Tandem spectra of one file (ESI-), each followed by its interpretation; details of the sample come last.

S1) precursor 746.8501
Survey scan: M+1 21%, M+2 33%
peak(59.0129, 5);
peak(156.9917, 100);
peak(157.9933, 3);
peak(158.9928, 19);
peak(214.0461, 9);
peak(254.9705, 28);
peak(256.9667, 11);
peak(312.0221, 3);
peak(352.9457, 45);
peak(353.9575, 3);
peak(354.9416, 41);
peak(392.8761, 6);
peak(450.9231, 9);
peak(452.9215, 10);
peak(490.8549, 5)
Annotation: Likely salt cluster ion: C11H16O22PNa6K2-. RT 4.9 min.

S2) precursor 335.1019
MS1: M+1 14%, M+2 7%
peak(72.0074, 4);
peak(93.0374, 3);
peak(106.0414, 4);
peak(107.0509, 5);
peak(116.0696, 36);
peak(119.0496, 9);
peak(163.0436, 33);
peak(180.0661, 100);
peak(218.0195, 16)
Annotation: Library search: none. Candidate ion formulas, none certain: C11H19N4O6S- (90% of fragment height). RT 4.9 min.

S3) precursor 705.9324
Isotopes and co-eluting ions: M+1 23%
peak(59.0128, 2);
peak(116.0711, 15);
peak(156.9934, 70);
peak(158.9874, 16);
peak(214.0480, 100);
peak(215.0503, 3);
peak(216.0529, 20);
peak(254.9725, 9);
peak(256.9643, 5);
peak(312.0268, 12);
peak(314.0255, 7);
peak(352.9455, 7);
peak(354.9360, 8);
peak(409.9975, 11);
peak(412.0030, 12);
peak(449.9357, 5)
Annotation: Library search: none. Candidate ion formulas, none certain: C18H14NO25P2- (100% of fragment height). Fragments with one fitting formula: 116.0711 C5H10NO2-. RT 4.9 min.

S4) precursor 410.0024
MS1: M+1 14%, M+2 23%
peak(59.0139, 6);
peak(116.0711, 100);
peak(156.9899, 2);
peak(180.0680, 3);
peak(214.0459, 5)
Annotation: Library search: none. No formula scored well. Fragments with one fitting formula: 116.0711 C5H10NO2-, 59.0139 C2H3O2-. RT 4.9 min.

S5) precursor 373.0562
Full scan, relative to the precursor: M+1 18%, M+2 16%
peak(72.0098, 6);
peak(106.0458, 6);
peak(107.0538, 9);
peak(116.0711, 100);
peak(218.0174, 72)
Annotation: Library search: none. No formula scored well. Fragments with one fitting formula: 116.0711 C5H10NO2-, 72.0098 C2H2NO2-. RT 4.9 min.

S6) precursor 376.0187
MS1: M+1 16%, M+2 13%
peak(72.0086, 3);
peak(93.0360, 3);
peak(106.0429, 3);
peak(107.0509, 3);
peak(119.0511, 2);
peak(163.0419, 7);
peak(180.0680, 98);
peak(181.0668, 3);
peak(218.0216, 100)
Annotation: Ion formula probably C17H15BrNO4-. Much of the strong signal is not assigned to this ion. RT 4.9 min.

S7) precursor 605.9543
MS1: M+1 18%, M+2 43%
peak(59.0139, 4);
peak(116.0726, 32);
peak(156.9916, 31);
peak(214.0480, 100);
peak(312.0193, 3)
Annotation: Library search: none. Candidate ion formulas, none certain: C15H14NO21P2- (100% of fragment height). Fragments with one fitting formula: 116.0726 C5H10NO2-. RT 4.9 min.

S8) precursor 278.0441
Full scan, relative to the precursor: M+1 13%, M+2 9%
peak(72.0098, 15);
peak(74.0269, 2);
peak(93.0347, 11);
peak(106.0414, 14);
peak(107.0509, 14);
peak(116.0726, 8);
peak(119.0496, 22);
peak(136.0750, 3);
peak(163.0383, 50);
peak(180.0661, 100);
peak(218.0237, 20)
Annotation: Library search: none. No formula scored well. Neutral losses: C2H4O2 to 218.0237, H3PO4 to 180.0661. Fragments with one fitting formula: 116.0726 C5H10NO2-, 72.0098 C2H2NO2-. RT 4.9 min.

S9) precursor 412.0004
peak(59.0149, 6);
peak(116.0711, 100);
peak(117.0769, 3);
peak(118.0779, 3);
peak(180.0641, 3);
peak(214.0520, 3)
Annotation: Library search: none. No formula scored well. Fragments with one fitting formula: 116.0711 C5H10NO2-, 59.0149 C2H3O2-. RT 4.9 min.

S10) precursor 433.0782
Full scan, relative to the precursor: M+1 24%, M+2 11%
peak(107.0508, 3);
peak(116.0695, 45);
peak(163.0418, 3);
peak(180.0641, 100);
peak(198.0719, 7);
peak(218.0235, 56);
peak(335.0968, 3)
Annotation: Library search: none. Candidate ion formulas, none certain: C21H13N4O7- (94% of fragment height). RT 4.9 min.

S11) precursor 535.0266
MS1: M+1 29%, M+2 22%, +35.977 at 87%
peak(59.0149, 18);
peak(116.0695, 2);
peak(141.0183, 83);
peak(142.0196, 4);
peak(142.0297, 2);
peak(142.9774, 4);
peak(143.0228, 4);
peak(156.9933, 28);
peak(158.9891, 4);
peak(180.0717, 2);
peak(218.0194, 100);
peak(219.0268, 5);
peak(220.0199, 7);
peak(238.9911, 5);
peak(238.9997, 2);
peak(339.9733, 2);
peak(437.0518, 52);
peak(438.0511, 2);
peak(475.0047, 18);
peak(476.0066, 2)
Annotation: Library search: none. No formula scored well. Neutral losses: C2H4O2 to 475.0047, H3PO4 to 437.0518. Fragments with one fitting formula: 59.0149 C2H3O2-. RT 4.9 min.

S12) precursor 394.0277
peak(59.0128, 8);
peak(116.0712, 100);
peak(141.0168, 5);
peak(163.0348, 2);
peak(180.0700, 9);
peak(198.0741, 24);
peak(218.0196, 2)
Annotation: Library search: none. No formula scored well. Fragments with one fitting formula: 116.0712 C5H10NO2-, 59.0128 C2H3O2-. RT 4.9 min.

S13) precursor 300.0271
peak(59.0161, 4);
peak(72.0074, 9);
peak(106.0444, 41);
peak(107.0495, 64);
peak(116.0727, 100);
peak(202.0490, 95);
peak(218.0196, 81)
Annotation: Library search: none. No formula scored well. Neutral losses: H3PO4 to 202.0490. RT 4.9 min.

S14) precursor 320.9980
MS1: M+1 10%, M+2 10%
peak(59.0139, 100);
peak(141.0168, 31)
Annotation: Likely salt cluster ion: C8H12O8Na2K-. RT 4.9 min.

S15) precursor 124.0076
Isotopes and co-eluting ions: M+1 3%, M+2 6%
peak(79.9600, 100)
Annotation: Composition C2H6NO3S-; not identified further. A better scan would help confirm this. Much of the strong signal is not assigned to this ion. RT 5.0 min.

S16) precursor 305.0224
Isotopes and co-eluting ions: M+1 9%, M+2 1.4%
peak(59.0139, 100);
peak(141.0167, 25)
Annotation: Likely salt cluster ion: C8H12O8Na3-. RT 5.0 min.

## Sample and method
Organism or sample type: Homo sapiens
Acquired on: ABI Sciex 6600 TripleTOF
Study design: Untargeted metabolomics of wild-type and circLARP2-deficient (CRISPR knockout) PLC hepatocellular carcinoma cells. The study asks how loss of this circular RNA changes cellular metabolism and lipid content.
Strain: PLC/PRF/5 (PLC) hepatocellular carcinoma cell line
Material: Cultured cells
Genotype: wild type
Run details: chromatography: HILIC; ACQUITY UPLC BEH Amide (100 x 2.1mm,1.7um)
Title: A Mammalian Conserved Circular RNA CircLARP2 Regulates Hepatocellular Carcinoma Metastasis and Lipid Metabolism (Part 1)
